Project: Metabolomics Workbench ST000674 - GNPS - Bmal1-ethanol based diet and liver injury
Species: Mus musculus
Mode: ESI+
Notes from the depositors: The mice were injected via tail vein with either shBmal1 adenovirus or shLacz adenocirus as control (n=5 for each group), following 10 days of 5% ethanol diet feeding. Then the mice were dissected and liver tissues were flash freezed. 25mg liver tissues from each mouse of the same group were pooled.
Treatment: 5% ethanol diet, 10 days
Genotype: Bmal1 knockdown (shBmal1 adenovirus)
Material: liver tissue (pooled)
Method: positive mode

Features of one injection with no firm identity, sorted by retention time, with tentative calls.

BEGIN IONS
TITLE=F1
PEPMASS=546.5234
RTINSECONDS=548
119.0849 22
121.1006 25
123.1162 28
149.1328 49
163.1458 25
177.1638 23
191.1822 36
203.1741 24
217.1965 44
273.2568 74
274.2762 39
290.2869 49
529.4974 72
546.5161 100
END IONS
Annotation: Losses from the precursor: NH3 to 529.4974. Tentative formulas, best first: C36H68NO2+ (score 0.84, explains 48%). Under C36H68NO2+: main product ions: 529.4974 C36H65O2+, 273.2568 C20H33+, 177.1638 C13H21+, 149.1328 C11H17+, 123.1162 C9H15+, 121.1006 C9H13+, 119.0849 C9H11+. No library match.

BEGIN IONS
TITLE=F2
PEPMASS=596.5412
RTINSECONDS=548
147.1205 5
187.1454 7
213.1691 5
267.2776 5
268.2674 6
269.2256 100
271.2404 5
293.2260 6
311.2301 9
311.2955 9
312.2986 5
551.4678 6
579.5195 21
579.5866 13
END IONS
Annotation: Tentative formulas, best first: C40H70NO2+ (score 0.42, explains 35%). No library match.

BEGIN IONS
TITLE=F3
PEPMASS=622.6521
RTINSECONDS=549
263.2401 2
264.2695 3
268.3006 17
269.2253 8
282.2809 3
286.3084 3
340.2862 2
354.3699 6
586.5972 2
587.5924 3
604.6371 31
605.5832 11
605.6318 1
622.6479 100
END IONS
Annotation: C41H84NO2+; most likely C41H83NO2 as [M+H]+. No structure assigned. A better scan would help confirm this. Estimated probability 0.74.
Candidates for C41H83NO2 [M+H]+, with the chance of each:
  CCCCCCCCCCCCCCCCCCCCCCC(=O)NC(C)C(O)CCCCCCCCCCCCCCC (in silico): 0.13
  none of these: 0.87
Peaks:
  622.6479 = precursor
  604.6371 = C41H82NO+ loss of H2O
  282.2809 = C18H36NO+
  268.3006 = C18H38N+
  264.2695 = C18H34N+

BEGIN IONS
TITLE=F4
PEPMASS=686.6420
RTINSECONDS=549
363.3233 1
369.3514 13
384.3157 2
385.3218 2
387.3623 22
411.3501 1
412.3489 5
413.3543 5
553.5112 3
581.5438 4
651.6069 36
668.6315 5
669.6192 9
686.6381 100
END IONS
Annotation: Likely the lipid Cer 43:1;O2 (C43H85NO3, [M+Na]+). Another ion of the same compound would help confirm this. Estimated probability 0.77.
Peaks:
  686.6381 = precursor
  669.6192 = C43H82NaO3+ loss of NH3
  668.6315 = C43H83NNaO2+ loss of H2O

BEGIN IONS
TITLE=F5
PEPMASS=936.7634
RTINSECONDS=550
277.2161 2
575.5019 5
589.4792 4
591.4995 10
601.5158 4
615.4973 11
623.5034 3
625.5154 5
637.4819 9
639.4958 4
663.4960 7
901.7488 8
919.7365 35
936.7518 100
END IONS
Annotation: Ion formula probably C59H102NO7+. Estimated probability 0.71.
Peaks:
  919.7365 = C59H99O7+ loss of NH3
  901.7488 = C59H99NO5+•
  663.4960 = C43H67O5+
  639.4958 = C41H67O5+
  637.4819 = C41H65O5+
  623.5034 = C41H67O4+
  615.4973 = C39H67O5+
  601.5158 = C39H69O4+
  591.4995 = C37H67O5+
  575.5019 = C37H67O4+
  277.2161 = C18H29O2+

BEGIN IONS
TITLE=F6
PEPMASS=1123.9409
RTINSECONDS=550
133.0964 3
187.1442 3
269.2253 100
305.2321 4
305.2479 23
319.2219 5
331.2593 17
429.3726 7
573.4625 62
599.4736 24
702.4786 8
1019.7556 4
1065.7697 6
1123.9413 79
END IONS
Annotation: [2M+Na]+ of C38H62O2; a weak lead is VAE 18:1, CCCCCCCCC=CCCCCCCCC(=O)OCC=C(C)C=CC=C(C)C=CC1=C(C)CCCC1(C)C or something close to it. Another ion of the same compound would help confirm this. Estimated probability 0.50.
Peaks:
  1123.9413 = precursor
  331.2593 = C20H36NaO2+
  305.2479 = C20H33O2+

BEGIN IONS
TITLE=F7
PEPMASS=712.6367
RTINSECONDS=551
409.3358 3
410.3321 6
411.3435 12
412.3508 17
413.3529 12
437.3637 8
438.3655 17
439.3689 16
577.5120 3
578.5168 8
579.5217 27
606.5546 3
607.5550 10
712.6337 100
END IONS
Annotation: Ion formula probably C43H84NO6+. The selected precursor is its M+2 isotope peak.

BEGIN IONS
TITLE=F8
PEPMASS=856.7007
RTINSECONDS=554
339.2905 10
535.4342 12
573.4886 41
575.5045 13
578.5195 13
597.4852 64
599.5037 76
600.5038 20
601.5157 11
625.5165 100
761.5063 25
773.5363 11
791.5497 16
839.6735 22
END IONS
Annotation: Ion formula probably C51H95NNaO7+. Another ion of the same compound would help confirm this. Estimated probability 0.78.
Peaks:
  839.6735 = C51H92NaO7+ loss of NH3
  625.5165 = C39H70NaO4+
  601.5157 = C37H70NaO4+
  597.4852 = C37H66NaO4+
  339.2905 = C21H39O3+

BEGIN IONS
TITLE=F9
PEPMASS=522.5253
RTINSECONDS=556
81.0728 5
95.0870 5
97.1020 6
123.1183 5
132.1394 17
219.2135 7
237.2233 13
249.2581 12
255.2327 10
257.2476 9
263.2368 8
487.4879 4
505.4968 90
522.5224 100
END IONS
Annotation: C34H68NO2+; most likely C34H64O2 as [M+NH4]+. No structure assigned. Likely class: Fatty Acyls. Estimated probability 0.75.
Candidates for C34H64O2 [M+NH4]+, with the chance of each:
  Palmityl linoleate, CCCCCC=CCC=CCCCCCCCC(=O)OCCCCCCCCCCCCCCCC: 0.05
  Linoleyl palmitate, CCCCCC=CCC=CCCCCCCCCOC(=O)CCCCCCCCCCCCCCC: 0.04
  none of these: 0.91
Peaks:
  522.5224 = precursor
  505.4968 = C34H65O2+ loss of NH3
  487.4879 = C34H63O+ loss of H2O + NH3
  263.2368 = C18H31O+
  257.2476 = C16H33O2+
  255.2327 = C16H31O2+
  249.2581 = C18H33+
  97.1020 = C7H13+

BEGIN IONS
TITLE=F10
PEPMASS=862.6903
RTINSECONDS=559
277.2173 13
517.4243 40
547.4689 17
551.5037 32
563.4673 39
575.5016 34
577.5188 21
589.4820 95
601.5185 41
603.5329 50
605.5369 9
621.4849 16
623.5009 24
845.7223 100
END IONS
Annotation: Ion formula C55H92NO6+; adduct and structure open. Likely class: Glycerolipids. Estimated probability 0.94.
Peaks:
  623.5009 = C41H67O4+
  621.4849 = C41H65O4+
  603.5329 = C39H71O4+
  601.5185 = C39H69O4+
  589.4820 = C37H65O5+
  577.5188 = C37H69O4+
  575.5016 = C37H67O4+
  563.4673 = C35H63O5+
  551.5037 = C35H67O4+
  517.4243 = C33H57O4+
  277.2173 = C18H29O2+

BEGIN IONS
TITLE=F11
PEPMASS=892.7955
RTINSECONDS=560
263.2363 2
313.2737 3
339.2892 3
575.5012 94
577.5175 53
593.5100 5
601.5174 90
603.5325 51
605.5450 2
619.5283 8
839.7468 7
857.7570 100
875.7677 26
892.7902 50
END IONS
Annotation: Losses from the precursor: NH3 to 875.7677, H2O + NH3 to 857.7570. Formula: undetermined. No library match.

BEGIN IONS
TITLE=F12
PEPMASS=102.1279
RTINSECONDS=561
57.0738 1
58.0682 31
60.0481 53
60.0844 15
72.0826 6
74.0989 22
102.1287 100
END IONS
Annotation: Ion formula probably C6H16N+. Some main peaks are unassigned, so the spectrum may be mixed.

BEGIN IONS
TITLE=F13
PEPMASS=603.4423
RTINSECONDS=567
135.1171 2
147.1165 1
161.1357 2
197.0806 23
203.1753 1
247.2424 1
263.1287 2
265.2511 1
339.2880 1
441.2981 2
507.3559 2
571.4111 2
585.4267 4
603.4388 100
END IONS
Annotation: Low-mass fragments fit 147.1165 C11H15+, 135.1171 C10H15+. Formula: undetermined. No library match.

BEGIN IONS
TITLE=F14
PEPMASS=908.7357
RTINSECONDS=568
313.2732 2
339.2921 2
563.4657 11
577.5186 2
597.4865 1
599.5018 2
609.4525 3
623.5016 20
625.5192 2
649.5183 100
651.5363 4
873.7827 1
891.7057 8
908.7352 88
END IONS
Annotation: Ion formula probably C55H99NNaO7+. Another ion of the same compound would help confirm this. Estimated probability 0.62.
Peaks:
  908.7352 = precursor
  891.7057 = C55H96NaO7+ loss of NH3
  649.5183 = C41H70NaO4+

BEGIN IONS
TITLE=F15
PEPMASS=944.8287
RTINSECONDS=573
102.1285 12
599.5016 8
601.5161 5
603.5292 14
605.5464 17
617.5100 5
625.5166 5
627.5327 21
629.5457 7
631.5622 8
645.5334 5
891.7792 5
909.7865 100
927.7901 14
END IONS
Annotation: Ion formula probably C59H110NO7+.
Peaks:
  909.7865 = C59H105O6+ loss of H2O + NH3
  891.7792 = C59H103O5+ loss of 2 H2O + NH3
  627.5327 = C41H71O4+
  601.5161 = C39H69O4+
  599.5016 = C39H67O4+
